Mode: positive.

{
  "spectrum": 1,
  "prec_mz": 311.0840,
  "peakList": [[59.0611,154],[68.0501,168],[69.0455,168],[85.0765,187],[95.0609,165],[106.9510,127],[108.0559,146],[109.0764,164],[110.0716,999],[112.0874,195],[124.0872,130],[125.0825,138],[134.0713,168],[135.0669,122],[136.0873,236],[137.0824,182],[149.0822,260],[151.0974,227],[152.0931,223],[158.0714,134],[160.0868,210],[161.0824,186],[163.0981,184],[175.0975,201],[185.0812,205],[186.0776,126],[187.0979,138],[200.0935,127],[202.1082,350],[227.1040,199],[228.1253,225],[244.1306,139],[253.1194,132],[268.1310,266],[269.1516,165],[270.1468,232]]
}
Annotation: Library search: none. No formula scored well. Small ions: 109.0764 C6H9N2+, 95.0609 C5H7N2+, 85.0765 C4H9N2+, 69.0455 C3H5N2+, 68.0501 C4H6N+, 59.0611 C2H7N2+. Retention time: 12.1 min.

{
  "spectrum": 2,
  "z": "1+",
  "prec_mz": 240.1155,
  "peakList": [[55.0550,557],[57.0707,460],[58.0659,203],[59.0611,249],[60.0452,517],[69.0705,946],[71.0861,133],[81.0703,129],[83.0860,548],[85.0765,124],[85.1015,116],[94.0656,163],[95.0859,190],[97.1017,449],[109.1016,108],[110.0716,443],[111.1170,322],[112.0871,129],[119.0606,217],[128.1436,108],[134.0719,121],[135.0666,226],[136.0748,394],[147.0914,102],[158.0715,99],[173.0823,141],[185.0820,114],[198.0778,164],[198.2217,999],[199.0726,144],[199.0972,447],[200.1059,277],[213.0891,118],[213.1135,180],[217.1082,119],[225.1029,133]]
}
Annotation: C13H19ClNO+; most likely C13H18ClNO as [M+H]+. No structure assigned. This scan alone may not settle the call. Retention time: 12.1 min.
Peak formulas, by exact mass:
  55.0550 C4H7+
  57.0707 C4H9+
  58.0659 C3H8N+
  60.0452 C2H6NO+
  69.0705 C5H9+
  71.0861 C5H11+
  81.0703 C6H9+
  83.0860 C6H11+
  85.1015 C6H13+
  94.0656 C6H8N+
  95.0859 C7H11+
  97.1017 C7H13+
  109.1016 C8H13+
  111.1170 C8H15+
  134.0719 C9H10O+•
  136.0748 C8H10NO+

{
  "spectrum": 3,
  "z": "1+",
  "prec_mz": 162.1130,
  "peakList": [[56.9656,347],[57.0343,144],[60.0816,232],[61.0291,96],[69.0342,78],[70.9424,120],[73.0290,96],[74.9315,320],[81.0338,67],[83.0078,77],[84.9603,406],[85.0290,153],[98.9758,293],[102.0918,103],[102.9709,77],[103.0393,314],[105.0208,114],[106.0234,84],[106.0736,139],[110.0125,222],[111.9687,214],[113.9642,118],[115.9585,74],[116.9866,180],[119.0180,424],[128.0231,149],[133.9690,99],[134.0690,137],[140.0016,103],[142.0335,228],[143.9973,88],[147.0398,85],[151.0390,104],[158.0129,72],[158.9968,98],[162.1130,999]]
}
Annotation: Ion formula C7H16NO3+; adduct and structure open. Some main peaks are unassigned, so the spectrum may be mixed. Retention time: 12.2 min.

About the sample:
Source given for the study: chemicals
Acquired on: Q Exactive Plus
This injection: setting: Bench surface; material: carnitine; dose: 50 uM; time: 10080 min
Title: Swabbing Project Massive Documents data
